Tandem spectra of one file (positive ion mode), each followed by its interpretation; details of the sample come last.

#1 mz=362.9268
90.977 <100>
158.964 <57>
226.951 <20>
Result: Reads as inorganic or metal-containing ion. Estimated probability 0.80. tR 9.0 min.

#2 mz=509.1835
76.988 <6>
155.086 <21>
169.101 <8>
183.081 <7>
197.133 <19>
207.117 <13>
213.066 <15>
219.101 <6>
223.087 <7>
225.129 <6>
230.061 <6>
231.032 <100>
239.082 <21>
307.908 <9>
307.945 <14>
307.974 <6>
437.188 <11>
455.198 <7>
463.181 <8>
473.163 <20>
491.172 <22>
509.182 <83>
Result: Precursor loses 2 H2O to 473.163. Formula candidates: C29H25N4O5+ 0.11; C28H30ClN2O5+ 0.10. tR 6.4 min.

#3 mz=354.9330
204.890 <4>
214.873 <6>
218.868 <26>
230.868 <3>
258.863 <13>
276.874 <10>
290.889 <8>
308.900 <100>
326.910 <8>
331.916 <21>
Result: Reads as inorganic or metal-containing ion. Estimated probability 0.80. tR 9.0 min.

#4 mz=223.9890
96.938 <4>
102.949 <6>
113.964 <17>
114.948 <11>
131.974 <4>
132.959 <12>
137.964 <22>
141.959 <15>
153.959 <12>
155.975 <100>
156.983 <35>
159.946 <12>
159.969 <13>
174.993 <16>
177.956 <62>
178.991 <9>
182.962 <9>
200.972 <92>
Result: Reads as inorganic or metal-containing ion. Estimated probability 0.80. tR 9.0 min.

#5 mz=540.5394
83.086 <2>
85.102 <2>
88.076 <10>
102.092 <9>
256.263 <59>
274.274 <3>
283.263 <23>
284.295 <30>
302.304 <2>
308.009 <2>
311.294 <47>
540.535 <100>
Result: Not annotated. tR 7.1 min.

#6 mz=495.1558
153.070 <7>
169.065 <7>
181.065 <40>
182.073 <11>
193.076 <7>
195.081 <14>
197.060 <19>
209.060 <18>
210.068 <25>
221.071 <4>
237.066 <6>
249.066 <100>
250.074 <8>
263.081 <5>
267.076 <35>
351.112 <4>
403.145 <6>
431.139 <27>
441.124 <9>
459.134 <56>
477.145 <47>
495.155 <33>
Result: C29H23N2O6+; most likely C29H22N2O6 as [M+H]+. No structure assigned. Estimated probability 0.85. tR 6.4 min.
Fragment ions: 495.155 C29H23N2O6+ (precursor) | 477.145 C29H21N2O5+ (loss of H2O) | 459.134 C29H19N2O4+ (loss of 2 H2O) | 441.124 C29H17N2O3+ (loss of 3 H2O) | 431.139 C28H19N2O3+ (loss of CH2O2 + H2O) | 403.145 C27H19N2O2+ (loss of C2H4O4) | 249.066 C15H9N2O2+ | 237.066 C14H9N2O2+ | 221.071 C14H9N2O+ | 210.068 C14H10O2+• | 209.060 C14H9O2+ | 197.060 C13H9O2+ | 195.081 C14H11O+ | 193.076 C13H9N2+ | 182.073 C13H10O+• | 181.065 C13H9O+ | 169.065 C12H9O+ | 153.070 C12H9+

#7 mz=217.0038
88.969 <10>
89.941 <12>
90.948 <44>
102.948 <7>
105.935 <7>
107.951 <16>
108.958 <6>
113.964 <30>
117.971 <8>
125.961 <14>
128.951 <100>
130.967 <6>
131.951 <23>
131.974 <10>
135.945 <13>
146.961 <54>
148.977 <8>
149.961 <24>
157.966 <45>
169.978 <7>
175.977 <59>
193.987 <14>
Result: Reads as inorganic or metal-containing ion. Estimated probability 0.80. tR 9.2 min.

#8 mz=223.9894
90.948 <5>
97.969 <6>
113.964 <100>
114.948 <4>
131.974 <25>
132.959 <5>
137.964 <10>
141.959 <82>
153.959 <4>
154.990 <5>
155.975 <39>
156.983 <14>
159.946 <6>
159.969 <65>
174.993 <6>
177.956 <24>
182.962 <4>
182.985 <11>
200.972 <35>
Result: Reads as inorganic or metal-containing ion. Estimated probability 0.80. tR 9.2 min.

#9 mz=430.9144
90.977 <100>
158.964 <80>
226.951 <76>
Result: Likely salt cluster ion: C6H6O12Na7+. Estimated probability 0.84. tR 9.0 min.

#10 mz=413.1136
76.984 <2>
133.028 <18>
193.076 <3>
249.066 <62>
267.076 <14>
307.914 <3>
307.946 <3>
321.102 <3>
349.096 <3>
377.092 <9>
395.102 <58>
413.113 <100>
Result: C24H17N2O5+; most likely C24H16N2O5 as [M+H]+. No structure assigned. Estimated probability 0.88. tR 6.4 min.
Fragment ions: 413.113 C24H17N2O5+ (precursor) | 377.092 C24H13N2O3+ (loss of 2 H2O) | 249.066 C15H9N2O2+ | 193.076 C13H9N2+ | 133.028 C8H5O2+

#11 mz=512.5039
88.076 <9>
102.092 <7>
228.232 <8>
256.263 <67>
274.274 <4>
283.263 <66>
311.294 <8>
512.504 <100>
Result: Ion formula C32H66NO3+; adduct and structure open. tR 7.0 min.

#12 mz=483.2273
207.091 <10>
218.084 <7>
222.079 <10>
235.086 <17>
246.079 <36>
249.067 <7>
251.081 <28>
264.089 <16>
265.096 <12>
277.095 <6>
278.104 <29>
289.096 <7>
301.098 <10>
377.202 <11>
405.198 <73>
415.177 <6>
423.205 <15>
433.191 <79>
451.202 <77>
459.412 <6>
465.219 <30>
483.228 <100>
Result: Precursor loses H2O to 465.219, CH4O to 451.202. Formula candidates: C22H35N4O6S+ 0.23. tR 7.1 min.

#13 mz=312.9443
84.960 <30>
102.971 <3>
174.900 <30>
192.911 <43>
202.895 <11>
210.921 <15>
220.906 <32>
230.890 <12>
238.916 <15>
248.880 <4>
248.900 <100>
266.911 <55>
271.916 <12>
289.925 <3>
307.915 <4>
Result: Reads as inorganic or metal-containing ion. Estimated probability 0.80. tR 9.2 min.

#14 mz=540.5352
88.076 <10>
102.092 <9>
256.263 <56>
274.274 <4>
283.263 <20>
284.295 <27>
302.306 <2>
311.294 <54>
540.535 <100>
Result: Ion formula C34H70NO3+; adduct and structure open. tR 7.2 min.

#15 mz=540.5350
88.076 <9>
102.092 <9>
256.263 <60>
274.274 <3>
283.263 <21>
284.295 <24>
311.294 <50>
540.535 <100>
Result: Ion formula C34H70NO3+; adduct and structure open. Estimated probability 0.99. tR 7.1 min.
Fragment ions: 540.535 C34H70NO3+ (precursor) | 311.294 C20H39O2+ | 284.295 C18H38NO+ | 283.263 C18H35O2+ | 102.092 C5H12NO+ | 88.076 C4H10NO+

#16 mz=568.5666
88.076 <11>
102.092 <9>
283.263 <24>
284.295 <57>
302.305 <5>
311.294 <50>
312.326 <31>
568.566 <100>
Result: Ion formula C36H74NO3+; adduct and structure open. Class: Fatty Acyls. Estimated probability 0.99. tR 7.2 min.
Fragment ions: 568.566 C36H74NO3+ (precursor) | 312.326 C20H42NO+ | 311.294 C20H39O2+ | 302.305 C18H40NO2+ | 283.263 C18H35O2+

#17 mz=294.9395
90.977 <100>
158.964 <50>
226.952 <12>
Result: Reads as inorganic or metal-containing ion. Estimated probability 0.80. tR 9.0 min.

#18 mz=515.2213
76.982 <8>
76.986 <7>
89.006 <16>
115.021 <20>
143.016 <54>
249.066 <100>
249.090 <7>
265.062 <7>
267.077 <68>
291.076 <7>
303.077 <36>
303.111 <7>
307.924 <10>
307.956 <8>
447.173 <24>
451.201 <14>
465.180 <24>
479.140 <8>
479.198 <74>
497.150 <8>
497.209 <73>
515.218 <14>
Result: No annotation. tR 6.6 min.

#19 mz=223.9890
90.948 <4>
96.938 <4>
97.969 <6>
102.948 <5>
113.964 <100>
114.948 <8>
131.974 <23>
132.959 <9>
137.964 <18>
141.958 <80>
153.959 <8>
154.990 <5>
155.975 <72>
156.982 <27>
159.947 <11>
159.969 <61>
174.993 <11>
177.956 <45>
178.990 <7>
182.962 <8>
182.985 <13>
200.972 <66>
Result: Reads as inorganic or metal-containing ion. Estimated probability 0.80. tR 9.1 min.

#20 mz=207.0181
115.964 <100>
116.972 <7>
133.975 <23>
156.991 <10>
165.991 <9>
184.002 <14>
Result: Reads as inorganic or metal-containing ion. This scan alone may not settle the call. Estimated probability 0.69. tR 9.0 min.

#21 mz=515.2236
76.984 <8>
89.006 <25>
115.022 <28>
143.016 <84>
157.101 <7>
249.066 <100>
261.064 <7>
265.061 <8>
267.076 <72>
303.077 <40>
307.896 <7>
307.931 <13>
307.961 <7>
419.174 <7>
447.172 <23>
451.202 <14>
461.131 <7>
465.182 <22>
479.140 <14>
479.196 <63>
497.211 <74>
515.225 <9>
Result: Not annotated. tR 6.6 min.

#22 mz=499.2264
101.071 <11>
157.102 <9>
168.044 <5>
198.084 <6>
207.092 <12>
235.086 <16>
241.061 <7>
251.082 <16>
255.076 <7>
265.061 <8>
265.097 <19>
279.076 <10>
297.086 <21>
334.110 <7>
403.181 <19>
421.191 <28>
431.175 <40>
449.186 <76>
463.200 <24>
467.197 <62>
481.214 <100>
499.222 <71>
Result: Unassigned. tR 6.8 min.

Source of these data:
Source: Pseudomonas chlororaphis
Mass spectrometer: Q-Exactive
Study design: Non-targeted MS/MS screening of three Pseudomonas isolates from agricultural soils that produce surfactant molecules. Cultures of each strain were analysed, apparently at different conditions or extraction types, alongside blanks and a QC.
Sample metadata: strain: SMMP3
Dataset: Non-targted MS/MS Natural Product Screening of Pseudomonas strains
